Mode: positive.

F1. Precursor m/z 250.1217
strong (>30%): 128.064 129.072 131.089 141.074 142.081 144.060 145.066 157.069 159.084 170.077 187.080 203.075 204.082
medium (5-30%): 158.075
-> Tentative formulas, best first: C9H20N3O3S+ (score 0.14, explains 95%). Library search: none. Retention 195 s.

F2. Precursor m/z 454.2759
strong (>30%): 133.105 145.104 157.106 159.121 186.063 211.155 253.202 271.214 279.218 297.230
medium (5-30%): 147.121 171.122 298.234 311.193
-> No formula scored well. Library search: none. Retention 233 s.

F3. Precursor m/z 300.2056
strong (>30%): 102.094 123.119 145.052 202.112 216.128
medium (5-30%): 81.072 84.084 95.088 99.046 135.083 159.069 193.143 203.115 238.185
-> No formula scored well. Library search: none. Retention 183 s.

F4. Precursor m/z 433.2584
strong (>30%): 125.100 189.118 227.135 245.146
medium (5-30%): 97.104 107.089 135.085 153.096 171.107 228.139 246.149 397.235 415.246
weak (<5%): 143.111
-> Precursor loses H2O to 415.246, 2 H2O to 397.235. No formula scored well. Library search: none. Retention 291 s.

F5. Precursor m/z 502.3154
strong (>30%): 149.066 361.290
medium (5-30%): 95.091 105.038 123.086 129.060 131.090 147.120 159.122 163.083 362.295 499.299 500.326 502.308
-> No formula scored well. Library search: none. Retention 375 s.

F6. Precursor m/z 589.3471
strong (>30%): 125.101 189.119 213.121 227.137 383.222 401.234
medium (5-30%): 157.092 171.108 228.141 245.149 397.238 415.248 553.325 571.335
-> Precursor loses H2O to 571.335, 2 H2O to 553.325. No formula scored well. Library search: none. Retention 337 s.

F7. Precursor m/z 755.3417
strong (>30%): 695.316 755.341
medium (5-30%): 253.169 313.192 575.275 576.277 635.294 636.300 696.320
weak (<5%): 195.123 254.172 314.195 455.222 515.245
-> Precursor loses C2H4O2 to 695.316, C6H12O6 to 575.275. No formula scored well. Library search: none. Retention 334 s.

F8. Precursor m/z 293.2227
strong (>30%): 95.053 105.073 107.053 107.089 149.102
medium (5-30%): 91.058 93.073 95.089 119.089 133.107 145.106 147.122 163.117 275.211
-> Precursor loses H2O to 275.211. No formula scored well. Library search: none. Retention 326 s.

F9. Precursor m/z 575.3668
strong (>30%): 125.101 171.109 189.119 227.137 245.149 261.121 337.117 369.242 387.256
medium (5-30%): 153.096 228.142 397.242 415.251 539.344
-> Precursor loses 2 H2O to 539.344. No formula scored well. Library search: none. Retention 345 s.

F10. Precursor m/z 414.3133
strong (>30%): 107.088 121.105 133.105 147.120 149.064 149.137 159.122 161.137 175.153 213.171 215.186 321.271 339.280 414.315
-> Precursor loses C2H5NO2 to 339.280. No formula scored well. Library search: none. Retention 285 s.

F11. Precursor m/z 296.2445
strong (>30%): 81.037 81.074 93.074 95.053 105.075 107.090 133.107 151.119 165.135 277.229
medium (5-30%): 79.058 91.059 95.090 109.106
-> No formula scored well. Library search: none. Retention 409 s.

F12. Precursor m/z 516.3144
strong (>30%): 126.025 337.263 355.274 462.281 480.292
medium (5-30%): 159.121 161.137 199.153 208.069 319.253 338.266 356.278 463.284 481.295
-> Precursor loses 2 H2O to 480.292, 3 H2O to 462.281. No formula scored well. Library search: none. Retention 254 s.

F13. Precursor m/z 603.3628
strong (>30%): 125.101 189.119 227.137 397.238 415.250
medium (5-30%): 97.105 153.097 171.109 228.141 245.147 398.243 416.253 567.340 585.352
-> Precursor loses H2O to 585.352, 2 H2O to 567.340. No formula scored well. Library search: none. Retention 350 s.

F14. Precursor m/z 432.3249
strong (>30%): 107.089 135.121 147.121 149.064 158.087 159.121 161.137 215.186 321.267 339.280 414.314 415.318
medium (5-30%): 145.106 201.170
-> Precursor loses H2O to 414.314. Tentative formulas, best first: C25H42N3O3+ (score 0.09, explains 36%). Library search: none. Retention 285 s.

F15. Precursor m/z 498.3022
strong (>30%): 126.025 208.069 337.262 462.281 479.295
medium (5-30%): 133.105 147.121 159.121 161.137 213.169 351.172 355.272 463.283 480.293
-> Precursor loses H2O to 480.293, 2 H2O to 462.281. No formula scored well. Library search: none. Retention 262 s.

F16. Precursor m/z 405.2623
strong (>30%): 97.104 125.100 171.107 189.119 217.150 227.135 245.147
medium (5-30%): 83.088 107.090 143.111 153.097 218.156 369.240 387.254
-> Best ion formula, uncertain: C24H37O5+. This scan alone may not settle the call. Much of the strong signal is not assigned to this ion. Retention 279 s.

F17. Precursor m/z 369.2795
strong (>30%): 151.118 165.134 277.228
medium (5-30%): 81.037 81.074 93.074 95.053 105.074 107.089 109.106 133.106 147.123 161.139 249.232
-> Low-mass fragments fit 161.139 C6H17N4O+, 147.123 C5H15N4O+. No formula scored well. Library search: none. Retention 384 s.

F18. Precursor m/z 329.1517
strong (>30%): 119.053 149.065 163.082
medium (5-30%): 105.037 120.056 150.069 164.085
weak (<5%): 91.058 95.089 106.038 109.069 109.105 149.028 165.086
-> Best ion formula, uncertain: C18H26KO3+. This ion alone may not settle the call. Much of the strong signal is not assigned to this ion. Retention 382 s.

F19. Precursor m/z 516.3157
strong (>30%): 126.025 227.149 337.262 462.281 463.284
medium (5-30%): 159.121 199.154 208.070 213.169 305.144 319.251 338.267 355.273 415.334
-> Best ion formula, uncertain: C26H46NO9+. This scan alone may not settle the call. Much of the strong signal is not assigned to this ion. Retention 237 s.

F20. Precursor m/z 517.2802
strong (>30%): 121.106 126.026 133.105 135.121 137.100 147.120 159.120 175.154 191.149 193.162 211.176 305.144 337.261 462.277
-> No formula scored well. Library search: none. Retention 234 s.

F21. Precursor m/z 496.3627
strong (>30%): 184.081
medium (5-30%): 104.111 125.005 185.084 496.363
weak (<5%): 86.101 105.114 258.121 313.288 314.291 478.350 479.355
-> Tentative formulas, best first: C28H50NO6+ (score 0.84, explains 53%). If right, neutral C28H49NO6, [M+H]+. If C28H50NO6+: main product ions: 313.288 C23H37+, 184.081 C5H14NO6+. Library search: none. Retention 392 s.

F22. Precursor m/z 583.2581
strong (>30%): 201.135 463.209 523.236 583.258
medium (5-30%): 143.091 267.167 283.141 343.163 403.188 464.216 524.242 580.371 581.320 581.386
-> Best ion formula, uncertain: C33H35N4O6+. This scan alone may not settle the call. Retention 306 s.
Assigned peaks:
- 201.135: C8H17N4O2+
- 267.167: C9H23N4O5+
- 283.141: C12H19N4O4+
- 343.163: C19H23N2O4+
- 464.216: C26H30N3O5+
- 523.236: C31H31N4O4+ (C2H4O2 lost)
- 583.258: precursor
Chance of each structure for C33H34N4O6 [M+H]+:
- C=CC1=C(C)C(=O)NC1=Cc1[nH]c(Cc2[nH]c3c(c2CCC(=O)O)C(C)C2=C(C=C)C(=O)NC2=C3)c(CCC(=O)O)c1C, p=0.05
- C=Cc1c(C=C2NC(=O)C(CCC(=O)O)=C2C)[nH]c(C=c2[nH]c(=CC3=NC(=O)C(CCC(=O)O)=C3C)c(C)c2C=C)c1C, p=0.05
- C=CC1=C(C)C(=Cc2[nH]c(C=C3NC(=O)C(CCC(=O)O)=C3C)c(C)c2C=C)N=C1C=C1NC(=O)C(CCC(=O)O)=C1C, p=0.03
- not listed, p=0.87

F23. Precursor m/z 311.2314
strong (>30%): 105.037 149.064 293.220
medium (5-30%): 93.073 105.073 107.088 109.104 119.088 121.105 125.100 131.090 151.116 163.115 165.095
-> Precursor loses H2O to 293.220. No formula scored well. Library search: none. Retention 296 s.

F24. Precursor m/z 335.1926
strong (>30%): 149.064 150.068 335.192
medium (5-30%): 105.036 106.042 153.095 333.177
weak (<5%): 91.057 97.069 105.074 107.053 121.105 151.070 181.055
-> No formula scored well. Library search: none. Retention 235 s.

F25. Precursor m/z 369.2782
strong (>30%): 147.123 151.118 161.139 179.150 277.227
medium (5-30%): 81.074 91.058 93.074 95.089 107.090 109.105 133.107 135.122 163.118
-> Low-mass fragments fit 161.139 C6H17N4O+, 147.123 C5H15N4O+. No formula scored well. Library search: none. Retention 381 s.

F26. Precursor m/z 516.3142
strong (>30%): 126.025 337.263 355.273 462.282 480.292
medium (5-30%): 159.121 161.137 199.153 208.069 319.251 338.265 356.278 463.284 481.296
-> Precursor loses 2 H2O to 480.292, 3 H2O to 462.282. No formula scored well. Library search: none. Retention 252 s.

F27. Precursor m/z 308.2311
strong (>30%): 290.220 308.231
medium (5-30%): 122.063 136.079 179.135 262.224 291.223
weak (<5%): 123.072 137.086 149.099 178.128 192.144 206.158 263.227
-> Precursor loses H2O to 290.220, CH2O2 to 262.224. No formula scored well. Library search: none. Retention 255 s.

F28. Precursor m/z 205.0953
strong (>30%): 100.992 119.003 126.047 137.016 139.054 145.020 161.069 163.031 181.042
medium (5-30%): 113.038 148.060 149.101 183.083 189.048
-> Low-mass fragments fit 113.038 C9H5+. No formula scored well. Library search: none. Retention 171 s.

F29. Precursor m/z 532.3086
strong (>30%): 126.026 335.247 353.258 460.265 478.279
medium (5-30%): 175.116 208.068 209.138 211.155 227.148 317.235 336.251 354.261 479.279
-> No formula scored well. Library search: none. Retention 231 s.

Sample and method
Sample origin: Homo sapiens
Mass spectrometer: maXis
Preparation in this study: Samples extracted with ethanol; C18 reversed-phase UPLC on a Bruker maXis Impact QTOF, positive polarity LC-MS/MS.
Material: feces
Method: C18 RP-UPLC maXis Impact positive mode
Clinical group: healthy late preterm infant
Repository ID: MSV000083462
